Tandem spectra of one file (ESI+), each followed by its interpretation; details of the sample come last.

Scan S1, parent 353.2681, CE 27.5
strong (>30%): 67.055 [C5H7+] 79.055 [C6H7+] 81.070 [C6H9+] 93.070 [C7H9+] 95.086 [C7H11+] 107.086 [C8H11+] 109.101 [C8H13+] 121.101 [C9H13+] 261.221 [C18H29O+]
medium (5-30%): 55.055 [C4H7+] 69.071 [C5H9+] 91.055 [C7H7+] 105.070 [C8H9+] 117.070 [C9H9+] 119.086 [C9H11+] 123.117 [C9H15+] 131.086 [C10H11+] 133.101 [C10H13+] 135.117 [C10H15+] 145.101 [C11H13+] 147.117 [C11H15+] 149.132 [C11H17+] 159.117 [C12H15+] 161.133 [C12H17+] 163.148 [C12H19+] 173.132 [C13H17+] 243.210 [C18H27+] 353.268 [precursor]
-> Tentatively the lipid MG 18:3 (C21H36O4, [M+H]+). Estimated probability 0.57.

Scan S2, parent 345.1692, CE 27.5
strong (>30%): 137.060 [C8H9O2+] 163.075 [C10H11O2+] 177.091 [C11H13O2+] 315.049
medium (5-30%): 91.055 [C7H7+] 103.055 [C8H7+] 115.054 [C9H7+] 117.070 [C9H9+] 131.049 [C9H7O+] 151.075 [C9H11O2+] 153.018 [C7H5O4+] 175.075 [C11H11O2+] 178.063 195.101 [C11H15O3+] 216.042 255.029 259.060 [C14H11O5+] 269.044 287.055 300.027 316.053 330.073
weak (<5%): 79.055 [C6H7+] 93.070 [C7H9+] 105.070 [C8H9+] 122.036 203.107 [C13H15O2+] 297.038
-> C20H25O5+; most likely C20H24O5 as [M+H]+. No structure assigned. Estimated probability 0.91.
Structure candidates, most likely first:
Secoisolariciresinol, COc1cc(CC(CO)C(CO)Cc2ccc(O)c(OC)c2)ccc1O as [M+H-H2O]+ (0.08)
3,4-Divanillyltetrahydrofuran, COc1cc(CC2COCC2Cc2ccc(O)c(OC)c2)ccc1O as [M+H]+ (0.07)
COc1cc(C2Oc3c(OC)cc(CCCO)cc3C2C)ccc1O as [M+H]+ (0.07)
something else (0.78)

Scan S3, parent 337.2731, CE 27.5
strong (>30%): 55.055 [C4H7+] 67.055 [C5H7+] 69.071 [C5H9+] 81.070 [C6H9+] 95.086 [C7H11+] 337.273 [precursor]
medium (5-30%): 57.034 [C3H5O+] 57.071 [C4H9+] 79.055 [C6H7+] 83.086 [C6H11+] 91.055 [C7H7+] 93.070 [C7H9+] 97.102 [C7H13+] 105.070 [C8H9+] 107.086 [C8H11+] 109.101 [C8H13+] 119.086 [C9H11+] 121.101 [C9H13+] 123.117 [C9H15+] 133.101 [C10H13+] 135.117 [C10H15+] 147.117 [C11H15+] 263.237 [C18H31O+]
weak (<5%): 97.065 [C6H9O+] 137.132 [C10H17+] 149.133 [C11H17+] 161.133 [C12H17+] 245.226 [C18H29+]
-> Probably MG 18:2, C21H38O4, as [M+H-H2O]+. Estimated probability 0.70.

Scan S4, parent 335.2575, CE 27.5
strong (>30%): 67.055 [C5H7+] 79.055 [C6H7+] 81.070 [C6H9+] 93.070 [C7H9+] 95.086 [C7H11+] 335.258 [precursor]
medium (5-30%): 55.055 [C4H7+] 57.034 [C3H5O+] 69.071 [C5H9+] 83.086 [C6H11+] 91.055 [C7H7+] 95.050 [C6H7O+] 105.070 [C8H9+] 107.086 [C8H11+] 109.101 [C8H13+] 119.086 [C9H11+] 121.101 [C9H13+] 123.117 [C9H15+] 131.085 [C10H11+] 133.101 [C10H13+] 135.116 [C10H15+] 147.117 [C11H15+]
weak (<5%): 53.039 [C4H5+] 65.039 [C5H5+] 97.065 [C6H9O+] 145.101 [C11H13+] 149.132 [C11H17+] 159.117 [C12H15+]
-> Tentatively the lipid MG 18:3 (C21H36O4, [M+H-H2O]+). Estimated probability 0.60.

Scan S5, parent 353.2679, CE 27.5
strong (>30%): 67.055 [C5H7+] 79.055 [C6H7+] 81.070 [C6H9+] 93.070 [C7H9+] 95.086 [C7H11+] 107.086 [C8H11+] 109.101 [C8H13+] 121.101 [C9H13+] 261.221 [C18H29O+]
medium (5-30%): 55.055 [C4H7+] 69.071 [C5H9+] 91.055 [C7H7+] 105.070 [C8H9+] 117.070 [C9H9+] 119.086 [C9H11+] 123.117 [C9H15+] 131.085 [C10H11+] 133.101 [C10H13+] 135.117 [C10H15+] 145.101 [C11H13+] 147.117 [C11H15+] 149.133 [C11H17+] 159.117 [C12H15+] 161.133 [C12H17+] 163.148 [C12H19+] 173.132 [C13H17+] 243.211 [C18H27+] 353.267 [precursor]
-> Tentatively the lipid MG 18:3 (C21H36O4, [M+H]+). Estimated probability 0.57.

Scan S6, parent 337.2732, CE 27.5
strong (>30%): 55.055 [C4H7+] 67.055 [C5H7+] 69.071 [C5H9+] 81.070 [C6H9+] 95.086 [C7H11+] 337.273 [precursor]
medium (5-30%): 57.034 [C3H5O+] 57.071 [C4H9+] 79.055 [C6H7+] 83.086 [C6H11+] 91.055 [C7H7+] 93.070 [C7H9+] 97.102 [C7H13+] 105.070 [C8H9+] 107.086 [C8H11+] 109.101 [C8H13+] 119.086 [C9H11+] 121.101 [C9H13+] 123.117 [C9H15+] 133.101 [C10H13+] 135.117 [C10H15+] 147.117 [C11H15+]
weak (<5%): 65.039 97.065 [C6H9O+] 137.133 [C10H17+] 149.132 [C11H17+] 161.133 [C12H17+] 263.237 [C18H31O+]
-> Probably MG 18:2, C21H38O4, as [M+H-H2O]+. Estimated probability 0.70.

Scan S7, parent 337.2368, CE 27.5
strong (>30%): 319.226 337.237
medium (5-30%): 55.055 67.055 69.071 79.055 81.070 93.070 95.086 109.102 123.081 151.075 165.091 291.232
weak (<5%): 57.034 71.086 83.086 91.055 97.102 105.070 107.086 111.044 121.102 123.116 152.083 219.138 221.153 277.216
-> Neutral losses: H2O to 319.226, CH2O2 to 291.232. Low-mass fragments fit 123.116 C9H15+, 123.081 C8H11O+, 121.102 C9H13+, 111.044 C6H7O2+, 109.102 C8H13+, 107.086 C8H11+, 105.070 C8H9+, 97.102 C7H13+, 95.086 C7H11+, 93.070 C7H9+, 91.055 C7H7+, 83.086 C6H11+, 81.070 C6H9+, 79.055 C6H7+, 71.086 C5H11+. Formula: undetermined. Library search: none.

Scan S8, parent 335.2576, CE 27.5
strong (>30%): 67.055 [C5H7+] 79.055 [C6H7+] 81.070 [C6H9+] 93.070 [C7H9+] 95.086 [C7H11+] 335.258 [precursor]
medium (5-30%): 55.055 [C4H7+] 57.034 [C3H5O+] 69.071 [C5H9+] 83.086 [C6H11+] 91.055 [C7H7+] 105.070 [C8H9+] 107.086 [C8H11+] 109.101 [C8H13+] 119.086 [C9H11+] 121.101 [C9H13+] 123.117 [C9H15+] 131.086 [C10H11+] 133.101 [C10H13+] 135.117 [C10H15+] 145.101 [C11H13+] 147.117 [C11H15+] 159.117 [C12H15+] 161.132 [C12H17+] 261.222 [C18H29O+]
weak (<5%): 53.039 [C4H5+] 65.039 [C5H5+] 149.132 [C11H17+]
-> Tentatively the lipid MG 18:3 (C21H36O4, [M+H-H2O]+). Estimated probability 0.60.

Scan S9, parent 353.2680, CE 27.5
strong (>30%): 67.055 [C5H7+] 79.055 [C6H7+] 81.070 [C6H9+] 93.070 [C7H9+] 95.086 [C7H11+] 107.086 [C8H11+] 109.101 [C8H13+] 121.101 [C9H13+] 261.221 [C18H29O+]
medium (5-30%): 55.055 [C4H7+] 69.071 [C5H9+] 91.055 [C7H7+] 105.070 [C8H9+] 117.070 [C9H9+] 119.085 [C9H11+] 123.117 [C9H15+] 131.086 [C10H11+] 133.101 [C10H13+] 135.117 [C10H15+] 137.132 [C10H17+] 145.101 [C11H13+] 147.117 [C11H15+] 149.132 [C11H17+] 159.117 [C12H15+] 173.133 [C13H17+] 243.211 [C18H27+] 335.260 353.268 [precursor]
-> Tentatively the lipid MG 18:3 (C21H36O4, [M+H]+). Estimated probability 0.57.

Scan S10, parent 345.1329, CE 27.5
strong (>30%): 137.060 [C8H9O2+] 161.060 [C10H9O2+] 225.091 [C15H13O2+] 253.086 [C16H13O3+] 285.112 [C17H17O4+] 315.049 327.122 [C19H19O5+]
medium (5-30%): 109.101 [C8H13+] 137.096 [C9H13O+] 165.070 [C13H9+] 165.091 [C10H13O2+] 175.075 [C11H11O2+] 188.046 193.065 [C14H9O+] 203.070 [C12H11O3+] 210.067 [C14H10O2+•] 221.060 224.083 238.062 [C15H10O3+•] 255.029 267.101 [C17H15O3+] 270.088 277.085 287.054 [C15H11O6+] 295.096 [C18H15O4+] 309.113 [C19H17O4+] 330.073 345.133 [precursor]
-> C19H21O6+; most likely C19H20O6 as [M+H]+. No structure assigned. Estimated probability 0.79.

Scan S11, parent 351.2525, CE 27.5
strong (>30%): 135.080 [C9H11O+] 319.226 [C20H31O3+]
medium (5-30%): 55.055 [C4H7+] 57.071 [C4H9+] 67.055 [C5H7+] 69.071 [C5H9+] 79.055 [C6H7+] 81.070 [C6H9+] 91.055 [C7H7+] 93.070 [C7H9+] 95.086 [C7H11+] 101.096 [C6H13O+] 105.070 [C8H9+] 107.086 [C8H11+] 109.065 [C7H9O+] 109.102 [C8H13+] 119.086 [C9H11+] 121.101 [C9H13+] 123.080 [C8H11O+] 139.075 [C8H11O2+] 149.132 [C11H17+] 165.091 [C10H13O2+] 177.127 [C12H17O+] 181.158 [C12H21O+] 209.154 [C13H21O2+] 320.230 351.253 [precursor]
weak (<5%): 191.143 [C13H19O+]
-> C21H35O4+; most likely C21H34O4 as [M+H]+. No structure assigned. Estimated probability 0.78.

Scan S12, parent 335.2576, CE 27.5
strong (>30%): 67.055 [C5H7+] 79.055 [C6H7+] 81.070 [C6H9+] 93.070 [C7H9+] 95.086 [C7H11+] 107.086 [C8H11+] 109.101 [C8H13+] 335.258 [precursor]
medium (5-30%): 55.055 [C4H7+] 57.034 [C3H5O+] 69.071 [C5H9+] 83.086 [C6H11+] 91.055 [C7H7+] 105.070 [C8H9+] 119.086 [C9H11+] 121.101 [C9H13+] 123.117 [C9H15+] 131.085 [C10H11+] 133.101 [C10H13+] 135.117 [C10H15+] 145.101 [C11H13+] 147.117 [C11H15+] 149.132 [C11H17+] 159.116 [C12H15+] 161.133 [C12H17+] 173.132 [C13H17+] 243.210 [C18H27+] 261.221 [C18H29O+]
-> Tentatively the lipid MG 18:3 (C21H36O4, [M+H-H2O]+). Estimated probability 0.60.

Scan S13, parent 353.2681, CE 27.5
strong (>30%): 67.055 [C5H7+] 79.055 [C6H7+] 81.070 [C6H9+] 93.070 [C7H9+] 95.086 [C7H11+] 107.086 [C8H11+] 109.101 [C8H13+] 121.101 [C9H13+] 261.221 [C18H29O+]
medium (5-30%): 55.055 [C4H7+] 69.071 [C5H9+] 91.055 [C7H7+] 105.070 [C8H9+] 117.070 [C9H9+] 119.086 [C9H11+] 123.117 [C9H15+] 131.085 [C10H11+] 133.101 [C10H13+] 135.117 [C10H15+] 145.101 [C11H13+] 147.117 [C11H15+] 149.132 [C11H17+] 159.117 [C12H15+] 163.148 [C12H19+] 173.132 [C13H17+] 187.148 [C14H19+] 243.211 [C18H27+] 335.258 [C21H35O3+]
-> Tentatively the lipid MG 18:3 (C21H36O4, [M+H]+). Estimated probability 0.57.

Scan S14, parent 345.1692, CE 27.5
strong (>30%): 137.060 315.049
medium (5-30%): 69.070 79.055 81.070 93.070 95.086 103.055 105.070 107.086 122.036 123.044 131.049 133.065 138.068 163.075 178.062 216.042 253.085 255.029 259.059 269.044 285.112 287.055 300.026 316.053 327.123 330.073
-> C20H25O5+; most likely C20H24O5 as [M+H]+. No structure assigned.

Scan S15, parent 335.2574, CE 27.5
strong (>30%): 67.055 [C5H7+] 79.055 [C6H7+] 81.070 [C6H9+] 93.070 [C7H9+] 95.086 [C7H11+] 335.258 [precursor]
medium (5-30%): 55.055 [C4H7+] 57.034 [C3H5O+] 69.071 [C5H9+] 83.086 [C6H11+] 91.055 [C7H7+] 105.070 [C8H9+] 107.086 [C8H11+] 109.101 [C8H13+] 119.086 [C9H11+] 121.101 [C9H13+] 123.117 [C9H15+] 131.085 [C10H11+] 133.101 [C10H13+] 135.117 [C10H15+] 145.102 [C11H13+] 147.116 [C11H15+] 149.132 [C11H17+] 159.117 [C12H15+] 161.132 [C12H17+] 261.221 [C18H29O+]
weak (<5%): 97.065 [C6H9O+] 117.070 [C9H9+]
-> Tentatively the lipid MG 18:3 (C21H36O4, [M+H-H2O]+). Estimated probability 0.60.

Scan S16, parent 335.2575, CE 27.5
strong (>30%): 67.055 [C5H7+] 81.070 [C6H9+] 93.070 [C7H9+] 95.086 [C7H11+] 335.258 [precursor]
medium (5-30%): 55.055 [C4H7+] 57.034 [C3H5O+] 69.070 [C5H9+] 79.055 [C6H7+] 83.086 [C6H11+] 91.055 [C7H7+] 105.070 [C8H9+] 107.086 [C8H11+] 109.102 [C8H13+] 119.086 [C9H11+] 121.102 [C9H13+] 123.117 [C9H15+] 131.086 [C10H11+] 133.101 [C10H13+] 135.117 [C10H15+] 145.101 [C11H13+] 159.117 [C12H15+] 161.132 [C12H17+] 261.221 [C18H29O+]
weak (<5%): 117.070 [C9H9+] 137.133 [C10H17+] 147.117 [C11H15+] 173.133 [C13H17+]
-> Tentatively the lipid MG 18:3 (C21H36O4, [M+H-H2O]+). Estimated probability 0.59.

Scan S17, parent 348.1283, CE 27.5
strong (>30%): 136.062 163.039 [C9H7O3+] 168.065 [C8H10NO3+]
medium (5-30%): 56.966 84.045 [C4H6NO+] 85.029 [C4H5O2+] 89.039 [C7H5+] 97.029 [C5H5O2+] 98.976 116.986 122.060 [C7H8NO+] 123.044 [C7H7O2+] 128.986 135.044 [C8H7O2+] 138.055 [C7H8NO2+] 139.039 [C7H7O3+] 146.996 150.055 [C8H8NO2+] 161.013 180.065 [C9H10NO3+] 186.077 [C8H12NO4+] 187.045 [C4H11O8+] 193.002 219.017 237.028 303.075 321.086
weak (<5%): 348.131 [precursor]
-> Best ion formula, uncertain: C14H22NO9+. Estimated probability 0.55.

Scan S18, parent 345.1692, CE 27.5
strong (>30%): 137.060 [C8H9O2+] 163.075 [C10H11O2+] 177.091 [C11H13O2+] 315.049
medium (5-30%): 91.055 [C7H7+] 103.055 [C8H7+] 115.054 [C9H7+] 117.070 [C9H9+] 131.049 [C9H7O+] 151.075 [C9H11O2+] 153.018 [C7H5O4+] 175.075 [C11H11O2+] 178.063 195.101 [C11H15O3+] 216.042 255.029 259.060 [C14H11O5+] 269.044 287.055 300.027 316.053 330.073
weak (<5%): 79.055 [C6H7+] 93.070 [C7H9+] 105.070 [C8H9+] 122.036 203.107 [C13H15O2+] 297.038
-> C20H25O5+; most likely C20H24O5 as [M+H]+. No structure assigned. Estimated probability 0.91.
Structure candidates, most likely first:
Secoisolariciresinol, COc1cc(CC(CO)C(CO)Cc2ccc(O)c(OC)c2)ccc1O as [M+H-H2O]+ (0.08)
3,4-Divanillyltetrahydrofuran, COc1cc(CC2COCC2Cc2ccc(O)c(OC)c2)ccc1O as [M+H]+ (0.07)
COc1cc(C2Oc3c(OC)cc(CCCO)cc3C2C)ccc1O as [M+H]+ (0.07)
something else (0.78)

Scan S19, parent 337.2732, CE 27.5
strong (>30%): 55.055 [C4H7+] 67.055 [C5H7+] 69.071 [C5H9+] 81.070 [C6H9+] 95.086 [C7H11+] 337.273 [precursor]
medium (5-30%): 57.034 [C3H5O+] 57.071 [C4H9+] 79.055 [C6H7+] 83.086 [C6H11+] 91.055 [C7H7+] 93.070 [C7H9+] 97.102 [C7H13+] 105.070 [C8H9+] 107.086 [C8H11+] 109.101 [C8H13+] 119.086 [C9H11+] 121.101 [C9H13+] 123.117 [C9H15+] 133.101 [C10H13+] 147.116 [C11H15+] 263.236 [C18H31O+]
weak (<5%): 97.065 [C6H9O+] 135.117 [C10H15+] 144.081 149.132 [C11H17+] 161.133 [C12H17+] 163.148 [C12H19+]
-> Probably MG 18:2, C21H38O4, as [M+H-H2O]+. Estimated probability 0.70.

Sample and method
Species named by the depositors: Kadsura longipedunculata
Acquired on: Q Exactive
Title: Reference metabolome of Kadsura longipedunculata, several tissues, redundant spectra removed
